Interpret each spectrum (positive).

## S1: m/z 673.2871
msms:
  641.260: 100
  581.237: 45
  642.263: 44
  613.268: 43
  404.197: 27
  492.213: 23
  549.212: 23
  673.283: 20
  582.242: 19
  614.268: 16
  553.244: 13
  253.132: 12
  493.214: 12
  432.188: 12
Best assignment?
Neutral losses: CH4O to 641.260, C2H4O2 to 613.268. No formula scored well. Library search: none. Elutes at 388 s.

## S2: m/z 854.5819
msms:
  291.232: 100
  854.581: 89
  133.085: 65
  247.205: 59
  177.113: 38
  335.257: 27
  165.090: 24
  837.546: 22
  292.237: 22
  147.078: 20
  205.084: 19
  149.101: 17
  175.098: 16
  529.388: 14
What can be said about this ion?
[M+NH4]+ of C43H80O15; a weak lead is CCCCCCCCCc1ccc(OCCOCCOCCOCCOCCOCCOCCOCCOCCOCCOCCOCCOCCOCCO)cc1 or something close to it. Elutes at 391 s.
Assigned peaks: 133.085: C6H13O3+; 165.090: C10H13O2+; 247.205: C17H27O+; 291.232: C19H31O2+; 335.257: C21H35O3+; 854.581: C43H84NO15+ (precursor)
Structure candidates for C43H80O15 [M+NH4]+, most likely first: CCCCCCCCCc1ccc(OCCOCCOCCOCCOCCOCCOCCOCCOCCOCCOCCOCCOCCOCCO)cc1 0.21; CCC(C)CCC(CC)c1ccc(OCCOCCOCCOCCOCCOCCOCCOCCOCCOCCOCCOCCOCCOCCO)cc1 0.04; CCCCCCC(C)(C)c1ccc(OCCOCCOCCOCCOCCOCCOCCOCCOCCOCCOCCOCCOCCOCCO)cc1 0.03; none of these 0.72

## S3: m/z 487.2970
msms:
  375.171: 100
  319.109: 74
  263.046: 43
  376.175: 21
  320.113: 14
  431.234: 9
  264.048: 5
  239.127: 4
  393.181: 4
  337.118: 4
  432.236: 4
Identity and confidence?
Tentatively CC(C)(C)c1cc2c(c(C(C)(C)C)c1)OP(=O)(O)Oc1c(cc(C(C)(C)C)cc1C(C)(C)C)C2 (C29H43O4P, [M+H]+). Likely class: Organic phosphoric acids and derivatives. Elutes at 405 s.
Assigned peaks: 263.046: C13H12O4P+; 319.109: C17H20O4P+; 375.171: C21H28O4P+; 431.234: C25H36O4P+ (loss of C4H8)
Structure candidates for C29H43O4P [M+H]+, most likely first: CC(C)(C)c1cc2c(c(C(C)(C)C)c1)OP(=O)(O)Oc1c(cc(C(C)(C)C)cc1C(C)(C)C)C2 0.53; CC(C)(C)c1ccc2c(C(C)(C)C)c1Cc1c(C(C)(C)C)ccc(c1C(C)(C)C)OP(=O)(O)O2 0.04; COP1(=O)Oc2c(cc(C(C)(C)C)cc2C(C)(C)C)-c2cc(C(C)(C)C)cc(C(C)(C)C)c2O1 0.04; CC(C)(C)c1cc2c(c(C(C)(C)C)c1)Cc1c(cc(C(C)(C)C)cc1C(C)(C)C)OP(=O)(O)O2 0.04; none of these 0.35

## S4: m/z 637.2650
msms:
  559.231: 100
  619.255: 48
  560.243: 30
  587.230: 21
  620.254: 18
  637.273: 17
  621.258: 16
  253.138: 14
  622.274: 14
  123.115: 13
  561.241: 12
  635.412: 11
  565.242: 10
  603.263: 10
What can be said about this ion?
Best ion formula, uncertain: C36H37N4O7+. Elutes at 447 s.
Assigned peaks: 253.138: C9H21N2O6+; 561.241: C35H33N2O5+ (loss of CH4N2O2); 565.242: C33H33N4O5+ (loss of C3H4O2); 587.230: C35H31N4O5+ (loss of CH6O2); 619.255: C36H35N4O6+ (loss of H2O)
Structure candidates for C36H36N4O7 [M+H]+, most likely first: COCCC1=Cc2nc1ccc1[nH]c(cc1CCOC)c1nc(ccc3[nH]c2cc3CCOC)-c2ccc(C(=O)O)c(C(=O)OC)c2-1 0.13; C=CC1=C(C)c2cc3nc(cc4[nH]c(cc5[nH]c(cc1n2)c(CO)c5CCC(=O)O)c(CCC(=O)O)c4C)C(COC(C)=O)=C3C=C (in silico) 0.04; none of these 0.83

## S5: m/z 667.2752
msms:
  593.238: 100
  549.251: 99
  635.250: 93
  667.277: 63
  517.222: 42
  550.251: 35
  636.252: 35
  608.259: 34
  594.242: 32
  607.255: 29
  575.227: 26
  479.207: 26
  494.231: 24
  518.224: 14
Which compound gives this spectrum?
Likely formula C37H38N4O8 ([M+H]+, ion C37H39N4O8+). Likely class: Tetrapyrroles and derivatives. Elutes at 471 s.
Assigned peaks: 549.251: C33H33N4O4+; 575.227: C34H31N4O5+ (loss of C3H8O3); 593.238: C34H33N4O6+ (loss of C3H6O2); 607.255: C35H35N4O6+ (loss of C2H4O2); 608.259: C35H36N4O6+•; 635.250: C36H35N4O7+ (loss of CH4O); 667.277: C37H39N4O8+ (precursor)

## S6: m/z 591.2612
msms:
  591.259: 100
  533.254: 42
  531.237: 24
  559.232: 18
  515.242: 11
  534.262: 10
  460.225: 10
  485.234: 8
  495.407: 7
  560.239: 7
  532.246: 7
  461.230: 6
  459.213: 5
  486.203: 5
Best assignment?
Neutral losses: CH4O to 559.232. No formula scored well. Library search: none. Elutes at 479 s.

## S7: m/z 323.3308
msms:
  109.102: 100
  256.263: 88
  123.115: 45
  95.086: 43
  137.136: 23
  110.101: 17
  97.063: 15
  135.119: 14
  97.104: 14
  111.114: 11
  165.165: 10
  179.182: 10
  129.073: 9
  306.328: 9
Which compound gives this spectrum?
Tentatively the lipid FOH 22:2 (C22H42O, [M+H]+). Much of the strong signal is not assigned to this ion. Elutes at 494 s.

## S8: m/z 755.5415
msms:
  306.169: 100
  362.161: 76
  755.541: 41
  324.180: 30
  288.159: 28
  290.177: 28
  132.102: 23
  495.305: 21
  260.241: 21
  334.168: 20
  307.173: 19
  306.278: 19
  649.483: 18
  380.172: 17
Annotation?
Low-mass fragments fit 132.102 C6H14NO2+. No formula scored well. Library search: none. Elutes at 496 s.

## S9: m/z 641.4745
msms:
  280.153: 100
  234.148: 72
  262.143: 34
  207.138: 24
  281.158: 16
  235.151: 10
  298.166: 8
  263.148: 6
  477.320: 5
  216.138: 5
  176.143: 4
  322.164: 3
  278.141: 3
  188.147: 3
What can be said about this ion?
Best ion formula, uncertain: C35H65N2O8+. Elutes at 497 s.
Assigned peaks: 207.138: C13H19O2+; 216.138: C14H18NO+; 234.148: C14H20NO2+; 262.143: C15H20NO3+; 280.153: C15H22NO4+; 298.166: C15H24NO5+

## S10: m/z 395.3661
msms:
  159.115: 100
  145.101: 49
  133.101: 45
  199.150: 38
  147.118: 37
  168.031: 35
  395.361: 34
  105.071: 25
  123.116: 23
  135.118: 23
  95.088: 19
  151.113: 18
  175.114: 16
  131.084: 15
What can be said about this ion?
Low-mass fragments fit 145.101 C11H13+, 133.101 C10H13+, 123.116 C9H15+. No formula scored well. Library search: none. Elutes at 510 s.

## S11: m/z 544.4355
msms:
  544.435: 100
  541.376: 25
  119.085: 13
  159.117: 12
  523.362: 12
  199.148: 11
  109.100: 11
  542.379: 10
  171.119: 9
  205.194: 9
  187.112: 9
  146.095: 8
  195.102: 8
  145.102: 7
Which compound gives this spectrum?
Low-mass fragments fit 159.117 C12H15+, 145.102 C11H13+, 119.085 C9H11+. No formula scored well. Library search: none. Elutes at 522 s.

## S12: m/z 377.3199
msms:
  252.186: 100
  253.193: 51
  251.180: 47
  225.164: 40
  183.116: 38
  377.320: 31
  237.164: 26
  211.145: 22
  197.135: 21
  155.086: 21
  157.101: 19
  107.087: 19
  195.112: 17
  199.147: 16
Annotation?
Best ion formula, uncertain: C28H41+. Elutes at 539 s.
Assigned peaks: 155.086: C12H11+; 157.101: C12H13+; 183.116: C14H15+; 199.147: C15H19+; 225.164: C17H21+; 237.164: C18H21+; 251.180: C19H23+; 252.186: C19H24+•; 377.320: C28H41+ (precursor)
Structure candidates, most likely first: CC(C)C(C)C=CC(C)C1CC=C2C3=C(CCC21C)C1(C)CCC(O)CC1=CC3 as [M+H-H2O]+ 0.08; CC(C)C(C)C=CC(C)C1CCC2C3=CC=C4C=CCCC4(C)C3=CCC21C as [M+H]+ 0.07; none of these 0.85

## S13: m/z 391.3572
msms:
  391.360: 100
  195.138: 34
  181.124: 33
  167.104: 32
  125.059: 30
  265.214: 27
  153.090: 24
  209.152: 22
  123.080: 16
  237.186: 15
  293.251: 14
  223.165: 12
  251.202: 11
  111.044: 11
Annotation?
No formula scored well. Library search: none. Elutes at 539 s.

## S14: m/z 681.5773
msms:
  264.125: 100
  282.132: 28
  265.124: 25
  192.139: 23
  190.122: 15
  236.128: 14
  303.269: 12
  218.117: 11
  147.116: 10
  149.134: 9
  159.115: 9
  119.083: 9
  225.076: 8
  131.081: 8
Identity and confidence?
Low-mass fragments fit 147.116 C11H15+, 131.081 C5H11N2O2+. No formula scored well. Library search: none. Elutes at 572 s.

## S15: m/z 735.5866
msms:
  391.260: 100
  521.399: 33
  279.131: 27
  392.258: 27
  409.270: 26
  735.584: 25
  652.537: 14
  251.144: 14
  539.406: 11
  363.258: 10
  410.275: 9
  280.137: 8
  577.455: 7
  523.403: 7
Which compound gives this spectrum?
Best ion formula, uncertain: C43H79N2O7+. Elutes at 585 s.
Assigned peaks: 251.144: C18H19O+; 392.258: C26H34NO2+; 409.270: C22H37N2O5+; 539.406: C30H55N2O6+; 577.455: C34H61N2O5+; 652.537: C38H72N2O6+•; 735.584: C43H79N2O7+ (precursor)

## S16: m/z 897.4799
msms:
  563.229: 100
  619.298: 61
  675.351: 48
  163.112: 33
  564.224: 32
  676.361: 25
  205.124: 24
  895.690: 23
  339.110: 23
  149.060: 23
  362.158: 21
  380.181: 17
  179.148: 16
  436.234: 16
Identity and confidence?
Low-mass fragments fit 163.112 C11H15O+. No formula scored well. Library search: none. Elutes at 586 s.

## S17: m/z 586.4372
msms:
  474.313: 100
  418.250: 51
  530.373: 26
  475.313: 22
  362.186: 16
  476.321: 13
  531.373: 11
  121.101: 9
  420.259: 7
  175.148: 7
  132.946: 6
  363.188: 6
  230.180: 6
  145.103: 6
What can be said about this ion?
Neutral losses: C4H8 to 530.373. Low-mass fragments fit 121.101 C9H13+. No formula scored well. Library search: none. Elutes at 586 s.

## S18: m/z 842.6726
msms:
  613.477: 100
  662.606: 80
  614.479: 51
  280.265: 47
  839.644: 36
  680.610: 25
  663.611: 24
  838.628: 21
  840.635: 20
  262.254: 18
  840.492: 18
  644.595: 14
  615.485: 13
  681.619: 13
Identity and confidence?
Ion formula C48H92NO10+; adduct and structure open. Elutes at 593 s.

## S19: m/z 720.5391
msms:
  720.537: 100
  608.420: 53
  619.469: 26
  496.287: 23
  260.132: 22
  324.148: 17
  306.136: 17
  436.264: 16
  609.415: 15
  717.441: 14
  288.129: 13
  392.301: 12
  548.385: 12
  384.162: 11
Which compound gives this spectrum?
No formula scored well. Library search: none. Elutes at 594 s.

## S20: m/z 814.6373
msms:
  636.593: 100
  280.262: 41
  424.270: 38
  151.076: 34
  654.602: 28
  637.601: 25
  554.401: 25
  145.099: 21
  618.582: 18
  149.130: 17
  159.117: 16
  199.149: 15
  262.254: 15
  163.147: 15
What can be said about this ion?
Low-mass fragments fit 163.147 C12H19+, 159.117 C12H15+. No formula scored well. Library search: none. Elutes at 597 s.

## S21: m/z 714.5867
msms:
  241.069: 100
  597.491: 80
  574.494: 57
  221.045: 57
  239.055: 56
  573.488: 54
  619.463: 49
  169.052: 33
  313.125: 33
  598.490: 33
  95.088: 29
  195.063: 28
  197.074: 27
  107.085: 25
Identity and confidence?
Low-mass fragments fit 107.085 C8H11+. No formula scored well. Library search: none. Elutes at 599 s.

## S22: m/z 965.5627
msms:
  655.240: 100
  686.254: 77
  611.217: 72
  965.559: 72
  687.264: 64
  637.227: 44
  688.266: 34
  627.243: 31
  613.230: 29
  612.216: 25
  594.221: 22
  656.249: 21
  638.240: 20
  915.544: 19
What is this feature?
No formula scored well. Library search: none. Elutes at 603 s.

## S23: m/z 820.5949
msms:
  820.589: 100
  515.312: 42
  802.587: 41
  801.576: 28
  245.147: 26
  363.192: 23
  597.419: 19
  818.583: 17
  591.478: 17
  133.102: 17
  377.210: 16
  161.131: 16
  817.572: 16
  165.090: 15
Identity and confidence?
Neutral losses: H2O to 802.587. No formula scored well. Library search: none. Elutes at 603 s.

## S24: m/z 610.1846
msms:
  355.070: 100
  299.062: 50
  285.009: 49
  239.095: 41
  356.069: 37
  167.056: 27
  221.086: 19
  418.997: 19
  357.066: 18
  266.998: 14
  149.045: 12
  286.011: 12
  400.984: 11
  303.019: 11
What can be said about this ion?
Reads as siloxane background ion. Elutes at 607 s.

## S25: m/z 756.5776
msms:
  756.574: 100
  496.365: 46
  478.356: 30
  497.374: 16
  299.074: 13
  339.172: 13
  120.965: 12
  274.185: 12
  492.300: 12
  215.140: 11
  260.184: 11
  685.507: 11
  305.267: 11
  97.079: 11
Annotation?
Best ion formula, uncertain: C46H78NO7+. Elutes at 616 s.

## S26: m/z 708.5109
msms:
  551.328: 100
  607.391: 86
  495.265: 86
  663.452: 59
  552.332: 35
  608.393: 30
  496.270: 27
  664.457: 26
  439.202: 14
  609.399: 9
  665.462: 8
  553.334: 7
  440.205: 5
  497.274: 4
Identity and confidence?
Neutral losses: C2H7N to 663.452. Ranked ion formulas (unconfirmed): C37H76NO7P2+ (score 0.13, explains 89%). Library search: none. Elutes at 620 s.

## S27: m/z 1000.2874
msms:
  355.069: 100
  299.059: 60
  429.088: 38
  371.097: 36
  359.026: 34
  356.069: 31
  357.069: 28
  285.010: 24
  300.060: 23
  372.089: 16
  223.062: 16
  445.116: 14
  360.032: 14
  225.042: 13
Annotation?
Reads as siloxane background ion. Elutes at 628 s.

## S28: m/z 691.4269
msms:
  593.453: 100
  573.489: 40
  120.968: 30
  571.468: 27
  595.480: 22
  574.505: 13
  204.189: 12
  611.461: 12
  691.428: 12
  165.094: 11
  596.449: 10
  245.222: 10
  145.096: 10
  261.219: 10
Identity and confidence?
Neutral losses: HPO3 to 611.461. No formula scored well. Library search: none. Elutes at 629 s.

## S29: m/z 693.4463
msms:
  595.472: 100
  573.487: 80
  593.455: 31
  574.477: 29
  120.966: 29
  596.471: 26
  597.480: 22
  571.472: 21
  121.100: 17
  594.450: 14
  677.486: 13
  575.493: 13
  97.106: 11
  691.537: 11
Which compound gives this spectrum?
Neutral losses: H3PO4 to 595.472. No formula scored well. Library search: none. Elutes at 633 s.

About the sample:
Organism or sample type: Acer (maple)
Acquired on: maXis
Sample: extract: DCM:MeOH 2:1; material: maple leaves; method: maXis Q-TOF, C18, positive ESI
Title: 3DAtta texana fungus garden
